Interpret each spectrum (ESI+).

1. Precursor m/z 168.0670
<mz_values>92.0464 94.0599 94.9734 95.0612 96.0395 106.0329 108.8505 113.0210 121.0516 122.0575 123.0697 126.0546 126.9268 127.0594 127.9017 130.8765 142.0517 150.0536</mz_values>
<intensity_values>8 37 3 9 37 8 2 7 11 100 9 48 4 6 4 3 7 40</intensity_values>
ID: Ion formula probably C8H10NO3+. Observed at 719 s.

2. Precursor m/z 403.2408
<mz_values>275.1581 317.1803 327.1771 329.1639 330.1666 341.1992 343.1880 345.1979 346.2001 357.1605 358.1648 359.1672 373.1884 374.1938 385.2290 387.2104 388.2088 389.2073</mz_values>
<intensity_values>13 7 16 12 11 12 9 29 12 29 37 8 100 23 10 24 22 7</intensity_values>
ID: Ion formula probably C26H31N2O2+. Observed at 724 s.

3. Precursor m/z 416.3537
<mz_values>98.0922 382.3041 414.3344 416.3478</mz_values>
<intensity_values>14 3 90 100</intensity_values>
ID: The ion is C27H46NO2+. Observed at 726 s.

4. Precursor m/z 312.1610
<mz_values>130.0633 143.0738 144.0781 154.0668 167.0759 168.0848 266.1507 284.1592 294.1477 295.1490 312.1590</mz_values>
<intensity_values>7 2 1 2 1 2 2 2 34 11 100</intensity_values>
<assignment>"C9H8N+" "" "" "" "" "" "C18H20NO+" "" "C19H20NO2+" "" "precursor"</assignment>
ID: Likely formula C19H21NO3 ([M+H]+, ion C19H22NO3+). Observed at 751 s.

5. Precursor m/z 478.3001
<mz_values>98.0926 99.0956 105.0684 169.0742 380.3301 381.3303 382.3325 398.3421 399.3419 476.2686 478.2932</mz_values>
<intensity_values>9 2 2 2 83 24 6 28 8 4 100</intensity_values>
<assignment>"" "" "" "" "C27H42N+" "" "" "C27H44NO+" "" "" "precursor"</assignment>
ID: Ion formula probably C27H44NO4S+. Likely class: Steroids and steroid derivatives. Observed at 763 s.

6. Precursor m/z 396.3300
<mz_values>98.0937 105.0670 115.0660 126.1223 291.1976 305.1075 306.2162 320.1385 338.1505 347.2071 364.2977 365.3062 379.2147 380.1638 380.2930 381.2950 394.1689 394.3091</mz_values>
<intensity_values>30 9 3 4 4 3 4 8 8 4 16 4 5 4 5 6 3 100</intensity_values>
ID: The ion is C27H42NO+. A better scan would help confirm this. Observed at 764 s.

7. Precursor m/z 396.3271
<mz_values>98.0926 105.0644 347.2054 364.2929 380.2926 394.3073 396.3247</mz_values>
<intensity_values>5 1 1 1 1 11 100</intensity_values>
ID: The ion is C27H42NO+. Observed at 769 s.

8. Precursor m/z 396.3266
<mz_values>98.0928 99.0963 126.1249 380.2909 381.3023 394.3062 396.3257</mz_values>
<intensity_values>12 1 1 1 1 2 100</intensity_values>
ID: The ion is C27H42NO+. Observed at 775 s.

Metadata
MS platform: micrOTOF-Q II
Preparation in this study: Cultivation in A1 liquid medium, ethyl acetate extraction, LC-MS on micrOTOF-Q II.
Sample: material: bacterial culture extract; method: micrOTOF-Q II; run type: medium control; medium: A1 liquid medium; extract: ethyl acetate
Study: Marine Bacteria from Sao / Brazil
Keywords: Marine, Bacteria
